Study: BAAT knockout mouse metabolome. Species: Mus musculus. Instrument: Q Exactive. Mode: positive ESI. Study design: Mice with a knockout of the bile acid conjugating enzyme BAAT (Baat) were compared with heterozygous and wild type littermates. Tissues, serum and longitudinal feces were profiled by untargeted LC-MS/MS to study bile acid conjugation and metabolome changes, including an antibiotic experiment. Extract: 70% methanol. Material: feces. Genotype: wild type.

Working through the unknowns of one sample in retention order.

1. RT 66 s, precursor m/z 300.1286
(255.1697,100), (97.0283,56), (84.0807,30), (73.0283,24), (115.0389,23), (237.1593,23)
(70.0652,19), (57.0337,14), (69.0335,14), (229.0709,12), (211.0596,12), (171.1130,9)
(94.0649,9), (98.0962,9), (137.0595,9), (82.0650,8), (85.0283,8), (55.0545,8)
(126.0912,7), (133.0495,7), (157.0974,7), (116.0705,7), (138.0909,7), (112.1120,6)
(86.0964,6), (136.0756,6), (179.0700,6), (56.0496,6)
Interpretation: Low-mass fragments fit 171.1130 C8H15N2O2+, 157.0974 C7H13N2O2+, 133.0495 C5H9O4+, 116.0705 C5H10NO2+, 98.0962 C6H12N+, 97.0283 C5H5O2+, 94.0649 C6H8N+, 86.0964 C5H12N+, 85.0283 C4H5O2+, 84.0807 C5H10N+, 82.0650 C5H8N+, 73.0283 C3H5O2+, 70.0652 C4H8N+, 69.0335 C4H5O+, 57.0337 C3H5O+, 56.0496 C3H6N+, 55.0545 C4H7+. Often a marker: 84.0807 (lysine or pipecolate immonium), 70.0652 (proline immonium); isomers are possible.

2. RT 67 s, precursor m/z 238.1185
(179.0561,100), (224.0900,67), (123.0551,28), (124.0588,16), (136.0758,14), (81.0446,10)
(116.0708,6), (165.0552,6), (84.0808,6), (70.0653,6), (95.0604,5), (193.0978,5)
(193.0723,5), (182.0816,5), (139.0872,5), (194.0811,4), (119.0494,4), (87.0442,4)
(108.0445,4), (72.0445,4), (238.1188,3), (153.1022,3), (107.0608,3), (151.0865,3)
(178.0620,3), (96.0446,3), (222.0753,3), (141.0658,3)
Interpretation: Ion formula C11H16N3O3+; adduct and structure open. This scan alone may not settle the call.

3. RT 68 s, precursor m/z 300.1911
(300.1913,100) precursor, (255.1697,59) C13H23N2O3+ loss of CH3NO, (97.0283,43) C5H5O2+, (73.0284,21) C3H5O2+, (84.0806,21) C5H10N+, (115.0388,18) C5H7O3+
(70.0651,15) C4H8N+, (237.1593,14) C13H21N2O2+ loss of CH5NO2, (57.0336,11) C3H5O+, (69.0334,11) C4H5O+, (229.0701,9), (116.0704,7) C5H10NO2+
(85.0283,7) C4H5O2+, (211.0593,7), (82.0649,6) C5H8N+, (171.1122,6) C8H15N2O2+, (94.0649,5) C6H8N+, (86.0962,5) C5H12N+
(55.0543,5) C4H7+, (56.0496,5) C3H6N+, (133.0493,5) C5H9O4+, (136.0757,4) C8H10NO+, (157.0974,4) C7H13N2O2+, (98.0964,4) C6H12N+
(144.1016,4) C7H14NO2+, (150.0757,4) C5H12NO4+, (126.0911,4) C7H12NO+, (137.1075,3) C8H13N2+
Interpretation: Best ion formula, uncertain: C14H26N3O4+.

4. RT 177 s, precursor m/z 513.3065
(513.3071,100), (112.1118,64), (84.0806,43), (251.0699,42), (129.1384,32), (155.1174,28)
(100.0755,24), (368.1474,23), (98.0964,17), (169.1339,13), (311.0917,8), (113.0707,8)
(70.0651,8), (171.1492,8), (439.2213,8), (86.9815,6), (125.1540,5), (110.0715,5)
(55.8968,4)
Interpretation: Low-mass fragments fit 171.1492 C9H19N2O+, 169.1339 C9H17N2O+, 155.1174 C8H15N2O+, 129.1384 C7H17N2+, 113.0707 C5H9N2O+, 112.1118 C7H14N+, 110.0715 C5H8N3+, 100.0755 C5H10NO+, 98.0964 C6H12N+, 84.0806 C5H10N+, 70.0651 C4H8N+. Often a marker: 84.0806 (lysine or pipecolate immonium); isomers are possible. Tentative formulas, best first: C28H41N4O5+ 0.19.

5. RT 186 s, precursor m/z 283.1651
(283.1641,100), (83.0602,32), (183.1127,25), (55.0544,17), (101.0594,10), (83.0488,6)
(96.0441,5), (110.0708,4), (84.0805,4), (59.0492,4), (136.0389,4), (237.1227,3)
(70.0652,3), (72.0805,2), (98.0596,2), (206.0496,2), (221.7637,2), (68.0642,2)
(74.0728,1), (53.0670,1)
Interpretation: Mass differences fit C2H6O to 237.1227. Tentative formulas, best first: C14H23N2O4+ 0.70. If right, neutral C14H22N2O4, [M+H]+. If C14H23N2O4+: main product ions: 237.1227 C12H17N2O3+, 183.1127 C9H15N2O2+, 136.0389 C7H6NO2+, 101.0594 C5H9O2+, 98.0596 C5H8NO+, 96.0441 C5H6NO+, 84.0805 C5H10N+, 83.0602 C4H7N2+, 83.0488 C5H7O+, 72.0805 C4H10N+, 70.0652 C4H8N+, 59.0492 C3H7O+, 55.0544 C4H7+.

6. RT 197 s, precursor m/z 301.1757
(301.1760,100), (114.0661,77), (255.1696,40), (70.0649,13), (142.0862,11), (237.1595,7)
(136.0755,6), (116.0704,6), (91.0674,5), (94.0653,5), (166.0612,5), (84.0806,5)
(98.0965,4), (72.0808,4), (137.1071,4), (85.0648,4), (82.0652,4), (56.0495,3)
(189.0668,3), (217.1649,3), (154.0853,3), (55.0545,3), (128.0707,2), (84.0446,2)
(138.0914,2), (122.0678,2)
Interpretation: Best ion formula, uncertain: C14H25N2O5+. This ion alone may not settle the call.

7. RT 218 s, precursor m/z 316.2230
(72.0807,100) C4H10N+, (171.1488,38) C9H19N2O+, (86.0962,30) C5H12N+, (199.1436,30) C10H19N2O2+, (55.0545,10) C4H7+, (70.0650,9) C4H8N+
(116.0703,8) C5H10NO2+, (203.1270,8) C10H19O4+, (199.1806,7) C11H23N2O+, (179.0335,6), (139.1113,6) C9H15O+, (69.0697,5) C5H9+
(121.1008,5) C9H13+, (259.1899,5) C14H27O4+ loss of CH3N3, (81.0698,4) C6H9+, (217.1537,4) C10H21N2O3+ loss of C5H9NO, (227.1753,4), (118.0859,3)
(93.0695,3), (84.0804,3), (151.0392,3), (182.0439,3), (150.0542,3), (173.1283,3)
(121.0280,3), (123.0436,3), (260.1935,3), (183.0924,3)
Interpretation: [M+H]+ of C15H29N3O4; a weak lead is CC(C)C(N)C(=O)NC(C(=O)NC(C(=O)O)C(C)C)C(C)C or something close to it. Class: Polypeptides.
Structure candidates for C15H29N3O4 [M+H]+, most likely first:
CC(C)C(N)C(=O)NC(C(=O)NC(C(=O)O)C(C)C)C(C)C (0.68)
not listed (0.32)

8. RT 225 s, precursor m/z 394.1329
(216.0877,100), (240.0876,66), (179.0339,44) C9H7O4+, (300.1090,44), (217.0912,42), (86.0961,38) C5H12N+
(70.0651,37) C4H8N+, (151.0388,35) C8H7O3+, (301.1101,32), (120.0806,30) C8H10N+, (358.1130,26) C15H20NO9+ loss of 2 H2O, (376.1236,26) C15H22NO10+ loss of H2O
(150.0546,25) C8H8NO2+, (241.0911,20), (178.0494,18) C9H8NO3+, (196.0603,18) C9H10NO4+, (84.0807,18) C5H10N+, (182.0442,16) C8H8NO4+
(238.0703,16), (136.0388,15) C7H6NO2+, (230.1030,14), (96.0443,14) C5H6NO+, (316.1013,12) C13H18NO8+ loss of C2H6O3, (110.0711,11)
(123.0443,11) C7H7O2+, (298.0917,11) C13H16NO7+ loss of C2H8O4, (116.0706,11) C5H10NO2+, (107.0490,11) C7H7O+
Interpretation: Ion C15H24NO11+, likely [M+H]+ of C15H23NO11; structure open. This scan alone may not settle the call.
Structure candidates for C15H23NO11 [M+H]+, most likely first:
CC(=O)NC1C(O)CC(O)(C(=O)O)OC1C(OC(C)=O)C(O)COC(C)=O (0.41)
CC(=O)NC(C(O)CC(=O)C(=O)O)C(O)C(OC(C)=O)C(O)COC(C)=O (0.11)
CC(=O)NC1C(O)CC(O)(C(=O)O)OC1C(O)C(COC(C)=O)OC(C)=O (0.08)
not listed (0.40)
